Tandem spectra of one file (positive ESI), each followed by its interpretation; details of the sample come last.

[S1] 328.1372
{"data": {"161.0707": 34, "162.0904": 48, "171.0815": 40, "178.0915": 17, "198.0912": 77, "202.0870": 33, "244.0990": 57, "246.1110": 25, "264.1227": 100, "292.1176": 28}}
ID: C15H22NO7+; most likely C15H21NO7 as [M+H]+. No structure assigned. RT 25 s.
Fragment ions: 292.1176 C15H18NO5+ (2 H2O lost); 264.1227 C14H18NO4+ (CH2O2 + H2O lost); 246.1110 C14H16NO3+ (CH6O4 lost); 202.0870 C12H12NO2+ (C3H10O5 lost); 198.0912 C13H12NO+ (C2H10O6 lost); 171.0815 C12H11O+ (C3H11NO6 lost); 162.0904 C10H12NO+ (C5H10O6 lost)

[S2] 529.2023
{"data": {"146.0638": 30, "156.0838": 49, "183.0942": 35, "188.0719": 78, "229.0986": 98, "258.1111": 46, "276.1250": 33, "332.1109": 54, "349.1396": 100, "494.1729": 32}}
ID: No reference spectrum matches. No confident formula. Mass differences fit C6H12O6 to 349.1396. RT 29 s.

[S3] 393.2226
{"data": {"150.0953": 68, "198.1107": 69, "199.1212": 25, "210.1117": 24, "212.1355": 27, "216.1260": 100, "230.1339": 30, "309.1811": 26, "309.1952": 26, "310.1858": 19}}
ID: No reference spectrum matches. No confident formula. RT 37 s.

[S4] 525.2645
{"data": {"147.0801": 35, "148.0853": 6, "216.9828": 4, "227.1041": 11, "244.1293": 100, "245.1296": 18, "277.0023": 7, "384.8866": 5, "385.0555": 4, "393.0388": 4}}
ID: C23H37N6O8+; most likely C23H36N6O8 as [M+H]+. No structure assigned. RT 69 s.
Possible structures for C23H36N6O8 [M+H]+ (probability): CC(C)CC(NC(=O)CNC(=O)C1CCC(=O)N1)C(=O)N1CCCC1C(=O)NC(CCC(N)=O)C(=O)O (in silico): 0.06; CCC(C)C(NC(=O)CNC(=O)C1CCC(=O)N1)C(=O)N1CCCC1C(=O)NC(CCC(N)=O)C(=O)O (in silico): 0.04; other: 0.90
Fragment ions: 245.1296 C14H17N2O2+; 244.1293 C10H18N3O4+; 147.0801 C10H11O+

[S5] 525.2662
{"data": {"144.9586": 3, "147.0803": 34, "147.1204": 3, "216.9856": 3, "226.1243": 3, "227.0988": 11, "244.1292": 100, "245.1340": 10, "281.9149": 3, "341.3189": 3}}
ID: C23H37N6O8+; most likely C23H36N6O8 as [M+H]+. No structure assigned. RT 70 s.
Possible structures for C23H36N6O8 [M+H]+ (probability): CC(C)CC(NC(=O)CNC(=O)C1CCC(=O)N1)C(=O)N1CCCC1C(=O)NC(CCC(N)=O)C(=O)O (in silico): 0.06; CCC(C)C(NC(=O)CNC(=O)C1CCC(=O)N1)C(=O)N1CCCC1C(=O)NC(CCC(N)=O)C(=O)O (in silico): 0.04; other: 0.90
Fragment ions: 244.1292 C10H18N3O4+; 227.0988 C5H15N4O6+; 147.0803 C10H11O+

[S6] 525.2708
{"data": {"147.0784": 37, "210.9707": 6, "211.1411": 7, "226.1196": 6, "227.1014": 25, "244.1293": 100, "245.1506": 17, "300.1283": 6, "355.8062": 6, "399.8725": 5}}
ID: C23H37N6O8+; most likely C23H36N6O8 as [M+H]+. No structure assigned. A better scan would help confirm this. RT 72 s.
Fragment ions: 300.1283 C11H18N5O5+; 244.1293 C10H18N3O4+; 211.1411 C6H19N4O4+; 147.0784 C8H9N3+•

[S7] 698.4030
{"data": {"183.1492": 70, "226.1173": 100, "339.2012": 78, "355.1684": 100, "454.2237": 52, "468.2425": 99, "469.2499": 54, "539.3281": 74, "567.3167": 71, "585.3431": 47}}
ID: C32H56N7O10+; most likely C32H55N7O10 as [M+H]+. No structure assigned. A better scan would help confirm this. RT 206 s.
Fragment ions: 585.3431 C30H45N6O6+ (C2H11NO4 lost); 539.3281 C23H47N4O10+ (C9H9N3 lost); 469.2499 C18H37N4O10+; 454.2237 C15H32N7O9+; 183.1492 C10H19N2O+

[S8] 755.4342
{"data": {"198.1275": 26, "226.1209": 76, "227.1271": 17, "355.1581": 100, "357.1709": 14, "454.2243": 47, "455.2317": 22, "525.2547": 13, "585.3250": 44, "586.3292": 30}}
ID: Tentative composition C34H59N8O11+. A better scan would help confirm this. RT 207 s.
Fragment ions: 455.2317 C17H35N4O10+; 454.2243 C15H32N7O9+; 198.1275 C14H16N+

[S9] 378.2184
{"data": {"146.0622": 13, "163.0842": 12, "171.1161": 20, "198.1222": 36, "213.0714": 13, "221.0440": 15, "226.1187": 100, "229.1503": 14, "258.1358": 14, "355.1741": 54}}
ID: Tentative composition C23H28N3O2+. Much of the strong signal is not assigned to this ion. RT 210 s.

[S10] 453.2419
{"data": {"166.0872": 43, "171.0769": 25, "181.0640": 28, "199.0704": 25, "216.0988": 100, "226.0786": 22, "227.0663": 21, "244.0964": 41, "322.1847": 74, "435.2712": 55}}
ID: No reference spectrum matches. No confident formula. By mass alone: 166.0872 C9H12NO2+. RT 214 s.

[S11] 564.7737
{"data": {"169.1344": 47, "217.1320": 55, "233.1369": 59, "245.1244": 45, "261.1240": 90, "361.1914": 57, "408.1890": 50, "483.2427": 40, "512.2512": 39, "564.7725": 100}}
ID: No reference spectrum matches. No confident formula. By mass alone: 169.1344 C9H17N2O+. RT 214 s.

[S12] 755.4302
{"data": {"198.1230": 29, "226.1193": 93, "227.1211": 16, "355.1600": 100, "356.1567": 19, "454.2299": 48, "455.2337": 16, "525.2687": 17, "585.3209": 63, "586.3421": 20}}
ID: C34H59N8O11+; most likely C34H58N8O11 as [M+H]+. No structure assigned. RT 218 s.
Fragment ions: 226.1193 C10H16N3O3+; 198.1230 C9H16N3O2+

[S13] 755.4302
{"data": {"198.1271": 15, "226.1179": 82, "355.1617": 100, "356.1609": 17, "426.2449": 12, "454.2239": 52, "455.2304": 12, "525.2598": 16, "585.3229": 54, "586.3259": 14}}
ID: C34H59N8O11+; most likely C34H58N8O11 as [M+H]+. No structure assigned. RT 220 s.
Fragment ions: 525.2598 C18H37N8O10+; 454.2239 C15H32N7O9+; 226.1179 C10H16N3O3+; 198.1271 C14H16N+

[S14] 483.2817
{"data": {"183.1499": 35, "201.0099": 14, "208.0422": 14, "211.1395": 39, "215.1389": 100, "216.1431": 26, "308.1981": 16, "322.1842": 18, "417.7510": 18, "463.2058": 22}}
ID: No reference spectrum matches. No confident formula. RT 228 s.

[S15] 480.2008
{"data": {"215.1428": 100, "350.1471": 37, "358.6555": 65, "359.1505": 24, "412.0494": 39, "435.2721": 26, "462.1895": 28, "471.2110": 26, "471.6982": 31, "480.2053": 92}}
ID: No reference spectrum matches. No confident formula. Mass differences fit H2O to 462.1895. RT 234 s.

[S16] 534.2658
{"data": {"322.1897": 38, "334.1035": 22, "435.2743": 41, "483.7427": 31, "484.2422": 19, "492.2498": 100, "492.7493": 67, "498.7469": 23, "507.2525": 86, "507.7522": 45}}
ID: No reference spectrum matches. No confident formula. Mass differences fit HCN to 507.2525. RT 235 s.

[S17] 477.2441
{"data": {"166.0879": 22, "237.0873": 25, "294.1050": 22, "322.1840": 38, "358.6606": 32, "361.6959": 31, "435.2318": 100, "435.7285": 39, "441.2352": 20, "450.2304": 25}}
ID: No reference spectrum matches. No confident formula. Mass differences fit HCN to 450.2304, C2H2O to 435.2318. RT 235 s.

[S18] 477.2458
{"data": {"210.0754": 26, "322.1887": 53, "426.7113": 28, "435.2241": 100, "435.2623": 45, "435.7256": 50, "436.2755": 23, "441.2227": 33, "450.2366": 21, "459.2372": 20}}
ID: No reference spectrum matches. No confident formula. Mass differences fit HCN to 450.2366, 2 H2O to 441.2227. RT 237 s.

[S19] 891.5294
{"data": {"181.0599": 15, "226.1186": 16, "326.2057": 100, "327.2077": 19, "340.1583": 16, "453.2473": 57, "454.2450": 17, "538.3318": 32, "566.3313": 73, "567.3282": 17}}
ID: [M+H]+ of C42H70N10O11; a weak lead is CCC(C)C(NC(=O)C(CC(N)=O)NC(=O)C(CCC(N)=O)NC(=O)C1CCCN1C(=O)C(N)CC(C)C)C(=O)N1CCCC1C(=O)N1CCCC1C(=O)NC(CC(C)C)C(=O)O or something close to it. RT 246 s.
Possible structures for C42H70N10O11 [M+H]+ (probability): CCC(C)C(NC(=O)C(CC(N)=O)NC(=O)C(CCC(N)=O)NC(=O)C1CCCN1C(=O)C(N)CC(C)C)C(=O)N1CCCC1C(=O)N1CCCC1C(=O)NC(CC(C)C)C(=O)O: 0.13; other: 0.87
Fragment ions: 226.1186 C10H16N3O3+; 181.0599 C8H9N2O3+

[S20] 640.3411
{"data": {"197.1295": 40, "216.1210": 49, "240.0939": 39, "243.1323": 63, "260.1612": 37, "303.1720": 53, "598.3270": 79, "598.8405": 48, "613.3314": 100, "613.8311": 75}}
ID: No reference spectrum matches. No confident formula. Mass differences fit HCN to 613.3314, C2H2O to 598.3270. RT 252 s.

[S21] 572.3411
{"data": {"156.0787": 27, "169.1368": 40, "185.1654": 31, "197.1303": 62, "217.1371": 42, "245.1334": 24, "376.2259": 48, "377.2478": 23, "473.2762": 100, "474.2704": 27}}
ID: [M+H]+ of C30H45N5O6; a weak lead is CC(C)CC(NC(=O)C(Cc1ccccc1)NC(=O)C1CCCN1C(=O)C1CCCN1C(=O)C(N)C(C)C)C(=O)O or something close to it. Likely class: Polypeptides. A better scan would help confirm this. RT 252 s.
Possible structures for C30H45N5O6 [M+H]+ (probability): CC(C)CC(NC(=O)C(Cc1ccccc1)NC(=O)C1CCCN1C(=O)C1CCCN1C(=O)C(N)C(C)C)C(=O)O: 0.36; CCC(C)C(NC(=O)C(Cc1ccccc1)NC(=O)C1CCCN1C(=O)C1CCCN1C(=O)C(N)C(C)C)C(=O)O (in silico): 0.03; other: 0.61
Fragment ions: 474.2704 C24H36N5O5+ (C6H10O lost); 473.2762 C25H37N4O5+ (C5H9NO lost); 377.2478 C26H33O2+ (C4H13N5O4 lost); 376.2259 C25H30NO2+ (C5H16N4O4 lost); 245.1334 C19H17+; 185.1654 C10H21N2O+

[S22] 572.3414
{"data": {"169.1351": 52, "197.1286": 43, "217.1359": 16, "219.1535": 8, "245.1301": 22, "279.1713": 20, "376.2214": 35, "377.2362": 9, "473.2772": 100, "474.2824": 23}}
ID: [M+H]+ of C30H45N5O6; a weak lead is CC(C)CC(NC(=O)C(Cc1ccccc1)NC(=O)C1CCCN1C(=O)C1CCCN1C(=O)C(N)C(C)C)C(=O)O or something close to it. RT 257 s.
Possible structures for C30H45N5O6 [M+H]+ (probability): CC(C)CC(NC(=O)C(Cc1ccccc1)NC(=O)C1CCCN1C(=O)C1CCCN1C(=O)C(N)C(C)C)C(=O)O: 0.52; CCC(C)C(NC(=O)C(Cc1ccccc1)NC(=O)C1CCCN1C(=O)C1CCCN1C(=O)C(N)C(C)C)C(=O)O (in silico): 0.05; other: 0.43
Fragment ions: 473.2772 C25H37N4O5+ (C5H9NO lost); 279.1713 C15H23N2O3+; 197.1286 C10H17N2O2+

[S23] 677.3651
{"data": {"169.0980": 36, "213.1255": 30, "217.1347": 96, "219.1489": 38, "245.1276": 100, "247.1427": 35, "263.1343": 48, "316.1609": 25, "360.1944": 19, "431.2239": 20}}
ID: [M+H]+ of C36H48N6O7; a weak lead is CC(NC(=O)C(NC(=O)C(N)Cc1ccccc1)C(C)C)C(=O)N1CCCC1C(=O)NC(Cc1ccccc1)C(=O)N1CCCC1C(=O)O or something close to it. RT 257 s.
Possible structures for C36H48N6O7 [M+H]+ (probability): CC(NC(=O)C(NC(=O)C(N)Cc1ccccc1)C(C)C)C(=O)N1CCCC1C(=O)NC(Cc1ccccc1)C(=O)N1CCCC1C(=O)O: 0.69; other: 0.31
Fragment ions: 360.1944 C24H26NO2+; 316.1609 C12H22N5O5+; 263.1343 C9H19N4O5+; 245.1276 C14H17N2O2+; 219.1489 C13H19N2O+; 217.1347 C13H17N2O+; 213.1255 C13H15N3+•; 169.0980 C8H13N2O2+

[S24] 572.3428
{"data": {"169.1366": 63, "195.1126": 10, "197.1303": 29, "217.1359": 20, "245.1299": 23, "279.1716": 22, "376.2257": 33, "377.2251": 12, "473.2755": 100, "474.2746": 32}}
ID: [M+H]+ of C30H45N5O6; a weak lead is CC(C)CC(NC(=O)C(Cc1ccccc1)NC(=O)C1CCCN1C(=O)C1CCCN1C(=O)C(N)C(C)C)C(=O)O or something close to it. RT 258 s.
Possible structures for C30H45N5O6 [M+H]+ (probability): CC(C)CC(NC(=O)C(Cc1ccccc1)NC(=O)C1CCCN1C(=O)C1CCCN1C(=O)C(N)C(C)C)C(=O)O: 0.52; CCC(C)C(NC(=O)C(Cc1ccccc1)NC(=O)C1CCCN1C(=O)C1CCCN1C(=O)C(N)C(C)C)C(=O)O (in silico): 0.05; other: 0.43
Fragment ions: 474.2746 C29H36N3O3+ (CH10N2O3 lost); 473.2755 C25H37N4O5+ (C5H9NO lost); 376.2257 C25H30NO2+ (C5H16N4O4 lost); 279.1716 C15H23N2O3+; 245.1299 C14H17N2O2+; 195.1126 C10H15N2O2+

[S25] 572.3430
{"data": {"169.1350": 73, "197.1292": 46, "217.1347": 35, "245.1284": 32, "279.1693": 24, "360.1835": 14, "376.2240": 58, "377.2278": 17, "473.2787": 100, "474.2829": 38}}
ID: [M+H]+ of C30H45N5O6; a weak lead is CC(C)CC(NC(=O)C(Cc1ccccc1)NC(=O)C1CCCN1C(=O)C1CCCN1C(=O)C(N)C(C)C)C(=O)O or something close to it. RT 259 s.
Possible structures for C30H45N5O6 [M+H]+ (probability): CC(C)CC(NC(=O)C(Cc1ccccc1)NC(=O)C1CCCN1C(=O)C1CCCN1C(=O)C(N)C(C)C)C(=O)O: 0.30; CCC(C)C(NC(=O)C(Cc1ccccc1)NC(=O)C1CCCN1C(=O)C1CCCN1C(=O)C(N)C(C)C)C(=O)O (in silico): 0.03; other: 0.67
Fragment ions: 376.2240 C20H30N3O4+ (C10H16N2O2 lost); 279.1693 C15H23N2O3+; 245.1284 C14H17N2O2+; 217.1347 C13H17N2O+; 197.1292 C10H17N2O2+

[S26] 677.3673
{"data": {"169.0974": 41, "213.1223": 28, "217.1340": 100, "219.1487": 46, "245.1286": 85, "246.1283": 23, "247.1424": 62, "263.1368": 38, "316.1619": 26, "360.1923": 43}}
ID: Likely CC(NC(=O)C(NC(=O)C(N)Cc1ccccc1)C(C)C)C(=O)N1CCCC1C(=O)NC(Cc1ccccc1)C(=O)N1CCCC1C(=O)O or a close isomer (C36H48N6O7, [M+H]+). RT 259 s.
Possible structures for C36H48N6O7 [M+H]+ (probability): CC(NC(=O)C(NC(=O)C(N)Cc1ccccc1)C(C)C)C(=O)N1CCCC1C(=O)NC(Cc1ccccc1)C(=O)N1CCCC1C(=O)O: 0.72; other: 0.28
Fragment ions: 360.1923 C19H26N3O4+; 316.1619 C12H22N5O5+; 246.1283 C18H16N+; 245.1286 C14H17N2O2+; 219.1487 C13H19N2O+; 217.1340 C13H17N2O+; 213.1223 C10H17N2O3+; 169.0974 C8H13N2O2+

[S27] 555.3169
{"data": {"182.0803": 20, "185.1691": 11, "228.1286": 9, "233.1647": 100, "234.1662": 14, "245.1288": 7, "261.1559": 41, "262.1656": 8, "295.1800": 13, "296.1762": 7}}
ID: Tentative composition C30H43N4O6+. RT 261 s.
Fragment ions: 296.1762 C18H22N3O+; 295.1800 C19H23N2O+; 262.1656 C12H24NO5+; 261.1559 C10H21N4O4+; 245.1288 C14H17N2O2+; 233.1647 C14H21N2O+; 182.0803 C9H12NO3+

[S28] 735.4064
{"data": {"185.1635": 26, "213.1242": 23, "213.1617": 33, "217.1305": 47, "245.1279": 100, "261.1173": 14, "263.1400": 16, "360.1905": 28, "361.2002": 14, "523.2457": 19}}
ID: [M+H]+ of C39H54N6O8; a weak lead is CC(C)CC(N)C(=O)NC(C(=O)NC(Cc1ccc(O)cc1)C(=O)N1CCCC1C(=O)NC(Cc1ccccc1)C(=O)N1CCCC1C(=O)O)C(C)C or something close to it. RT 267 s.
Possible structures for C39H54N6O8 [M+H]+ (probability): CC(C)CC(N)C(=O)NC(C(=O)NC(Cc1ccc(O)cc1)C(=O)N1CCCC1C(=O)NC(Cc1ccccc1)C(=O)N1CCCC1C(=O)O)C(C)C: 0.38; CCC(C)C(NC(=O)C(N)C(C)C)C(=O)NC(Cc1ccc(O)cc1)C(=O)N1CCCC1C(=O)NC(Cc1ccccc1)C(=O)N1CCCC1C(=O)O (in silico): 0.03; other: 0.59
Fragment ions: 523.2457 C29H35N2O7+; 360.1905 C19H26N3O4+; 263.1400 C14H19N2O3+; 245.1279 C14H17N2O2+; 213.1242 C10H17N2O3+

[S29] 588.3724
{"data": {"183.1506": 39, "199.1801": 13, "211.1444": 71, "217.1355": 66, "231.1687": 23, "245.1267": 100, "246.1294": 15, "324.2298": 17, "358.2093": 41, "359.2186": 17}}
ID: [M+H]+ of C31H49N5O6; a weak lead is CCC(C)C(NC(=O)C1CCCN1C(=O)C(N)Cc1ccccc1)C(=O)NC(CC(C)C)C(=O)NC(C(=O)O)C(C)C or something close to it. RT 272 s.
Possible structures for C31H49N5O6 [M+H]+ (probability): CCC(C)C(NC(=O)C(NC(=O)C1CCCN1C(=O)C(N)Cc1ccccc1)C(C)CC)C(=O)NC(C(=O)O)C(C)C: 0.15; CCC(C)C(NC(=O)C1CCCN1C(=O)C(N)Cc1ccccc1)C(=O)NC(CC(C)C)C(=O)NC(C(=O)O)C(C)C: 0.04; other: 0.81
Fragment ions: 359.2186 C17H31N2O6+; 358.2093 C15H28N5O5+; 211.1444 C11H19N2O2+; 199.1801 C11H23N2O+

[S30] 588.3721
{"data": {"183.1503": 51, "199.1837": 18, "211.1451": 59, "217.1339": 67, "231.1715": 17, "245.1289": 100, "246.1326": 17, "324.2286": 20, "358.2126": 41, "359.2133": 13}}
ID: [M+H]+ of C31H49N5O6; a weak lead is CCC(C)C(NC(=O)C1CCCN1C(=O)C(N)Cc1ccccc1)C(=O)NC(CC(C)C)C(=O)NC(C(=O)O)C(C)C or something close to it. RT 273 s.
Possible structures for C31H49N5O6 [M+H]+ (probability): CCC(C)C(NC(=O)C(NC(=O)C1CCCN1C(=O)C(N)Cc1ccccc1)C(C)CC)C(=O)NC(C(=O)O)C(C)C: 0.15; CCC(C)C(NC(=O)C1CCCN1C(=O)C(N)Cc1ccccc1)C(=O)NC(CC(C)C)C(=O)NC(C(=O)O)C(C)C: 0.04; other: 0.81
Fragment ions: 358.2126 C20H28N3O3+; 324.2286 C17H30N3O3+; 245.1289 C14H17N2O2+; 231.1715 C11H23N2O3+; 217.1339 C13H17N2O+; 211.1451 C11H19N2O2+; 183.1503 C10H19N2O+

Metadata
Organism or sample type: Pseudomonas psychrophila
Sample metadata: method: Bruker compact qTOF, 90% methanol; medium: 10% cheese curd agar; extract: acetonitrile; strain: JB418
Title: 20200311 Pseudomonas psychrophila sp JB418 MS2
